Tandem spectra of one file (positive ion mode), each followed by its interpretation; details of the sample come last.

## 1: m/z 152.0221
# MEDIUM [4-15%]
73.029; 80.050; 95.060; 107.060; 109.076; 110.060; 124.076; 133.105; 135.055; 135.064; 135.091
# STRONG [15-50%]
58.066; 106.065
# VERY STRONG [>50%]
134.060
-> Ion formula probably C4H7KN3O+. This ion alone may not settle the call. It comes off at 17 s.

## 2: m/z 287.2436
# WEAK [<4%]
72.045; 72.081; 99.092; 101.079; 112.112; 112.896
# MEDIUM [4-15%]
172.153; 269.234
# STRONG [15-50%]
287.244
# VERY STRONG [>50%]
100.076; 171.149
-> Likely N1,N12-Diacetylspermine, CC(=O)NCCCNCCCCNCCCNC(C)=O (C14H30N4O2, [M+H]+). It comes off at 18 s.
Candidates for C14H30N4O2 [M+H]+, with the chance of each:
N1,N12-Diacetylspermine, CC(=O)NCCCNCCCCNCCCNC(C)=O 0.73
none of these 0.27
Peak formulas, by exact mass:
m/z 100.076 C5H10NO+
m/z 171.149 C9H19N2O+
m/z 269.234 C14H29N4O+ (loss of H2O)
m/z 287.244 precursor

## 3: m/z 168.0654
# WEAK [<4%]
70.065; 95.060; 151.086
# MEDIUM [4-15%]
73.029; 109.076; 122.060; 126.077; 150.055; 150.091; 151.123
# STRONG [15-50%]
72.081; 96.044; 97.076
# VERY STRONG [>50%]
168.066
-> Composition C8H10NO3+; not identified further. A better scan would help confirm this. It comes off at 19 s.

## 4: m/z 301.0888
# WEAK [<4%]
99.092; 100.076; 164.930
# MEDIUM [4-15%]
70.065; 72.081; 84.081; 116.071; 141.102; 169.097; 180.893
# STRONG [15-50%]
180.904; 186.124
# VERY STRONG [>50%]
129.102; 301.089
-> Low-mass fragments fit 169.097 C8H13N2O2+, 116.071 C5H10NO2+, 99.092 C5H11N2+, 84.081 C5H10N+, 72.081 C4H10N+, 70.065 C4H8N+. It comes off at 19 s.

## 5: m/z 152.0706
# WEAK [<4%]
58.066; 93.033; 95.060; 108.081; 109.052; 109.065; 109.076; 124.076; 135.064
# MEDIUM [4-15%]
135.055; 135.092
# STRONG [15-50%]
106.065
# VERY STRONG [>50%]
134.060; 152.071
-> Composition C8H10NO2+; not identified further. A better scan would help confirm this. It comes off at 20 s.
Peak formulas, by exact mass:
m/z 106.065 C7H8N+ (loss of CH2O2)
m/z 109.065 C7H9O+ (loss of HNCO)
m/z 124.076 C7H10NO+ (loss of CO)
m/z 134.060 C8H8NO+ (loss of H2O)
m/z 152.071 precursor

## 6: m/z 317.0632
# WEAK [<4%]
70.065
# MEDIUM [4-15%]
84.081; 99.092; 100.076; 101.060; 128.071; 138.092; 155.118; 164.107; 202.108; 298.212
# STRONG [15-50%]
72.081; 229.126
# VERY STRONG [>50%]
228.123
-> Low-mass fragments fit 101.060 C5H9O2+, 99.092 C5H11N2+, 72.081 C4H10N+. It comes off at 20 s.

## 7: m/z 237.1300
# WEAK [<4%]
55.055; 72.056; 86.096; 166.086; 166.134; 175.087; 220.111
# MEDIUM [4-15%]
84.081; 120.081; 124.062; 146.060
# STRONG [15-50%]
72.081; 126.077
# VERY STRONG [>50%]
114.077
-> No confident match or formula. It comes off at 21 s.

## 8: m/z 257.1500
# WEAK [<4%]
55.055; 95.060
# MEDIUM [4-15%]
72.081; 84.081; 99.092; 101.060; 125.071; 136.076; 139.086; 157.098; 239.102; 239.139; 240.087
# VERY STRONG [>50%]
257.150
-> Ion formula probably C12H21N2O4+. This ion alone may not settle the call. It comes off at 23 s.
Peak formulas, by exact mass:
m/z 55.055 C4H7+
m/z 72.081 C4H10N+
m/z 84.081 C5H10N+
m/z 95.060 C5H7N2+
m/z 99.092 C5H11N2+
m/z 101.060 C5H9O2+
m/z 125.071 C6H9N2O+
m/z 136.076 C8H10NO+
m/z 139.086 C7H11N2O+
m/z 157.098 C7H13N2O2+
m/z 239.139 C12H19N2O3+ (loss of H2O)
m/z 257.150 precursor

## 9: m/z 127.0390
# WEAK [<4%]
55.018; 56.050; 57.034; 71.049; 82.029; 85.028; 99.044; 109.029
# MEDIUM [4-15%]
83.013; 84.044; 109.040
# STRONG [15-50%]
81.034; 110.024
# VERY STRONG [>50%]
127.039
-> Composition C6H7O3+; not identified further. It comes off at 23 s.

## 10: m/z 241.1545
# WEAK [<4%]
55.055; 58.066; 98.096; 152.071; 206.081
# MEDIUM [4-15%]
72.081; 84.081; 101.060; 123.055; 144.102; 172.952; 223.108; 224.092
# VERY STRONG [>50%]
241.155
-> Composition C12H21N2O3+; not identified further. A better scan would help confirm this. It comes off at 23 s.
Peak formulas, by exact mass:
m/z 55.055 C4H7+
m/z 58.066 C3H8N+
m/z 72.081 C4H10N+
m/z 84.081 C5H10N+
m/z 98.096 C6H12N+
m/z 101.060 C5H9O2+
m/z 123.055 C6H7N2O+
m/z 144.102 C7H14NO2+ (loss of C5H7NO)
m/z 152.071 C8H10NO2+ (loss of C4H11NO)
m/z 241.155 precursor

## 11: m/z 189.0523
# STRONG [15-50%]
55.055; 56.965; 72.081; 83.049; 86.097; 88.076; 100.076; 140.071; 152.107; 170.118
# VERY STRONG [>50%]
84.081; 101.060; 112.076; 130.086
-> Low-mass fragments fit 112.076 C6H10NO+, 101.060 C5H9O2+, 100.076 C5H10NO+, 84.081 C5H10N+, 83.049 C5H7O+, 72.081 C4H10N+, 55.055 C4H7+. It comes off at 24 s.

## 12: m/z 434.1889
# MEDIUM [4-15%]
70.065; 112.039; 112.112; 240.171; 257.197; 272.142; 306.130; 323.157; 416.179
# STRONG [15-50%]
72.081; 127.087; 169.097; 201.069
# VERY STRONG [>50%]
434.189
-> C17H32N5O4S2+; most likely C17H31N5O4S2 as [M+H]+. No structure assigned. It comes off at 24 s.
Peak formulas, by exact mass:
m/z 70.065 C4H8N+
m/z 72.081 C4H10N+
m/z 112.039 C5H6NO2+
m/z 112.112 C7H14N+
m/z 127.087 C6H11N2O+
m/z 169.097 C8H13N2O2+
m/z 240.171 C12H22N3O2+
m/z 257.197 C12H25N4O2+
m/z 272.142 C12H22N3O2S+
m/z 306.130 C12H24N3O2S2+
m/z 323.157 C12H27N4O2S2+
m/z 416.179 C17H30N5O3S2+ (loss of H2O)
m/z 434.189 precursor

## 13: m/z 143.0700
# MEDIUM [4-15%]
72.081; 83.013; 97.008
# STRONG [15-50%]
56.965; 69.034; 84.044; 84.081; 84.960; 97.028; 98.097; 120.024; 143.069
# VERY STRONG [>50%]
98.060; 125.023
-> Losses from the precursor: C2H6O to 97.028. Low-mass fragments fit 98.060 C5H8NO+, 97.028 C5H5O2+, 84.044 C4H6NO+, 83.013 C4H3O2+, 69.034 C4H5O+. It comes off at 24 s.

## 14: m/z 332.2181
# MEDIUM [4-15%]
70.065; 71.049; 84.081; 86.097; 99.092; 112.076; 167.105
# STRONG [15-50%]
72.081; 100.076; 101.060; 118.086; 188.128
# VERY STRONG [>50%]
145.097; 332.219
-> Ion formula probably C15H30N3O5+. It comes off at 25 s.
Peak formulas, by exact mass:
m/z 70.065 C4H8N+
m/z 71.049 C4H7O+
m/z 72.081 C4H10N+
m/z 84.081 C5H10N+
m/z 86.097 C5H12N+
m/z 99.092 C5H11N2+
m/z 100.076 C5H10NO+
m/z 101.060 C5H9O2+
m/z 112.076 C6H10NO+
m/z 118.086 C5H12NO2+
m/z 145.097 C6H13N2O2+
m/z 188.128 C9H18NO3+
m/z 332.219 precursor

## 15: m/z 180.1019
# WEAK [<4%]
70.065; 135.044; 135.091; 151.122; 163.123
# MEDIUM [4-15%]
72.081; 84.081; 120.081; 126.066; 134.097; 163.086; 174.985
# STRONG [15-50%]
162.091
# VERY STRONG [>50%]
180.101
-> C10H14NO2+; most likely C10H13NO2 as [M+H]+. No structure assigned. It comes off at 25 s.
Peak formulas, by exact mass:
m/z 70.065 C4H8N+
m/z 72.081 C4H10N+
m/z 84.081 C5H10N+ (loss of C5H4O2)
m/z 120.081 C8H10N+ (loss of C2H4O2)
m/z 134.097 C9H12N+ (loss of CH2O2)
m/z 135.044 C8H7O2+ (loss of C2H7N)
m/z 162.091 C10H12NO+ (loss of H2O)
m/z 180.101 precursor

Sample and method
Organism: Homo sapiens
Instrument: Q Exactive
Sample: material: saliva; time: 10:00 h; extract: 80% methanol
Project: SEED - Saliva Dataset
